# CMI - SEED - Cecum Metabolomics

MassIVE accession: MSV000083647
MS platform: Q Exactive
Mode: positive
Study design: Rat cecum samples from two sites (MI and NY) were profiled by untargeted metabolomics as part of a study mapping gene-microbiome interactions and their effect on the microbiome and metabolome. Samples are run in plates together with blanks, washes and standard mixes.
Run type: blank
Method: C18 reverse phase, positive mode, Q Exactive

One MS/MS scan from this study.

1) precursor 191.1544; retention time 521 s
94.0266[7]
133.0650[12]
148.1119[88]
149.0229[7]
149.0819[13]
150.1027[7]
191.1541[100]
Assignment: Ion C12H19N2+, likely [M+H]+ of C12H18N2; structure open. A better scan would help confirm this.
